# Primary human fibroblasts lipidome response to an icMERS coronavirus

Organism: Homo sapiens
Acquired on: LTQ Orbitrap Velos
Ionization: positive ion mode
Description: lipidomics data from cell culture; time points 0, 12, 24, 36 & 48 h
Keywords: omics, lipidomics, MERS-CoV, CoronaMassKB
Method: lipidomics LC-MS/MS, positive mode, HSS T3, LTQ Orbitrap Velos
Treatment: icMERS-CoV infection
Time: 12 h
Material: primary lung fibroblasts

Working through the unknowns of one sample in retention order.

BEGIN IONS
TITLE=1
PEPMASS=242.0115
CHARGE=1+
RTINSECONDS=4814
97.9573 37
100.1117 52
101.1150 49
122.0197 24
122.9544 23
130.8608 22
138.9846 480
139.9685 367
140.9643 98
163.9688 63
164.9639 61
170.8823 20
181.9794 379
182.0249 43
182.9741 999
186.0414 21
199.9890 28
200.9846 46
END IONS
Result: Reads as inorganic or metal-containing ion. Confidence 0.80.

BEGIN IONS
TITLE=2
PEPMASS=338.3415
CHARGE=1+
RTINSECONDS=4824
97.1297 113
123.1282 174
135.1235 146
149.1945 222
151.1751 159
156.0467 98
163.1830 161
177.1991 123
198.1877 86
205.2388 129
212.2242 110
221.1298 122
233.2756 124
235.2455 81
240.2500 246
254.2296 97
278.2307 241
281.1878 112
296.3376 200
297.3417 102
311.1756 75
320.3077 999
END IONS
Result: Best ion formula, uncertain: C22H44NO+. Much of the strong signal is not assigned to this ion.

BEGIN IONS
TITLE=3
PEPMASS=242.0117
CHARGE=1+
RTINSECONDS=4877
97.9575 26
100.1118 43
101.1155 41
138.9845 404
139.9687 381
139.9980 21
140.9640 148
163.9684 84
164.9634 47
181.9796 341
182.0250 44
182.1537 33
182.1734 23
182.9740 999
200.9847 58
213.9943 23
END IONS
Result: Reads as inorganic or metal-containing ion. Confidence 0.80.

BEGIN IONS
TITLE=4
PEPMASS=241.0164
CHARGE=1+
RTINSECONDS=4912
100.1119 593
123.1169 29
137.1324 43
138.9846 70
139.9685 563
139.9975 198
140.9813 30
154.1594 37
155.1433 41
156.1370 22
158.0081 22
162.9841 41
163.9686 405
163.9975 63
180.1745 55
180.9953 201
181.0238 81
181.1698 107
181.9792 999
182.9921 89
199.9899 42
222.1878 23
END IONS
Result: Reads as calcium adduct ion (CaC4H13N2O5S+). Confidence 0.69.

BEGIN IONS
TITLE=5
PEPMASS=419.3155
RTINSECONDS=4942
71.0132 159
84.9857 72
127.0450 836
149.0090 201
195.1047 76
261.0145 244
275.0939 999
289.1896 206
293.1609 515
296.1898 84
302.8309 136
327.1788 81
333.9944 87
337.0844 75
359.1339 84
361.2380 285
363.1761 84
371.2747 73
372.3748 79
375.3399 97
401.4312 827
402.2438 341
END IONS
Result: Best ion formula, uncertain: C26H43O4+. Much of the strong signal is not assigned to this ion.

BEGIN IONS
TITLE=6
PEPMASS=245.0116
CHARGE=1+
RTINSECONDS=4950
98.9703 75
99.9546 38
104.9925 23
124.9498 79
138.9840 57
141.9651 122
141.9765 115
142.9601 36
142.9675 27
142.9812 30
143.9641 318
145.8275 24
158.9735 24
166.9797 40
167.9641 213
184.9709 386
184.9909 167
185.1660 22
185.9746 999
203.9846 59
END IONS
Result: Reads as inorganic or metal-containing ion. Confidence 0.80.

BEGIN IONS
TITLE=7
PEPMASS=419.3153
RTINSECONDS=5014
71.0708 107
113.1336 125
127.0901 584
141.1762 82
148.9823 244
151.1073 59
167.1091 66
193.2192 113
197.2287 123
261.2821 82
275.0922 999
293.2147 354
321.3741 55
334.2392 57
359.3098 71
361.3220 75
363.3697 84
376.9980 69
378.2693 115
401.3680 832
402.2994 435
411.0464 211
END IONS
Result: Best ion formula, uncertain: C26H43O4+. Much of the strong signal is not assigned to this ion.

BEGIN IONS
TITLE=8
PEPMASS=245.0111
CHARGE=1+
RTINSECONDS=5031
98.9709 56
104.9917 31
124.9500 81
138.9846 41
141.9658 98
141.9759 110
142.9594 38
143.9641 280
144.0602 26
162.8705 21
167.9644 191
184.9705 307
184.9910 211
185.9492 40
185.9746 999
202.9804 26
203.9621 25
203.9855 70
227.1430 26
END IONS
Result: Reads as inorganic or metal-containing ion. Confidence 0.80.

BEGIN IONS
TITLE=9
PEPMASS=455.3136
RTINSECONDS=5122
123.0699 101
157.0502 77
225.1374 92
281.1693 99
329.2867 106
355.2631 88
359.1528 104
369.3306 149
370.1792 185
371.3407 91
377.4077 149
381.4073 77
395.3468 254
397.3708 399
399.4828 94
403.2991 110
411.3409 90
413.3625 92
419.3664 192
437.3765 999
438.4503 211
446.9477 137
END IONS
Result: Best ion formula, uncertain: C27H44NaO4+. This ion alone may not settle the call. Much of the strong signal is not assigned to this ion.

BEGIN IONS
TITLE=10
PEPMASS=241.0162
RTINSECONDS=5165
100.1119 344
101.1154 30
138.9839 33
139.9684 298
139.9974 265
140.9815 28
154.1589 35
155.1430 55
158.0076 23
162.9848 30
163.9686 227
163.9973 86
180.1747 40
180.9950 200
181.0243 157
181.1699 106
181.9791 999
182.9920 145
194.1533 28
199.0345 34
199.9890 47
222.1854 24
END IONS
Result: Reads as calcium adduct ion (CaC4H13N2O5S+). Confidence 0.69.

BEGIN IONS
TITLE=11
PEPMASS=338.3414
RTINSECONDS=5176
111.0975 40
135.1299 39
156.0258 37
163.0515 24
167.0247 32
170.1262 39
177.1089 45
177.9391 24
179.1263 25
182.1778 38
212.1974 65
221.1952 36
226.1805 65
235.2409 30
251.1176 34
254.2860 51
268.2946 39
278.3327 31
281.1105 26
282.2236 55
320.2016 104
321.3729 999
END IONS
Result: Ion formula C22H44NO+; adduct and structure open. This scan alone may not settle the call. Much of the strong signal is not assigned to this ion.

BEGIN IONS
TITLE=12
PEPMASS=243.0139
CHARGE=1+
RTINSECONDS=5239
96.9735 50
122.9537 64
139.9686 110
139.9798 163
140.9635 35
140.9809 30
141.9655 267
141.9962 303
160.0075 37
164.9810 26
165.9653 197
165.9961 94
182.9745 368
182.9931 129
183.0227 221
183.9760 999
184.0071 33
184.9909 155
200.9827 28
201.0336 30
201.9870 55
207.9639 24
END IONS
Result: Reads as inorganic or metal-containing ion. Confidence 0.80.

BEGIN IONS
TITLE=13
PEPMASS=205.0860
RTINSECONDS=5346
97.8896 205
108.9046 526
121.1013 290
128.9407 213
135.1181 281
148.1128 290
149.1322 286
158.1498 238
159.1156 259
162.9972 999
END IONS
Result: Unassigned.
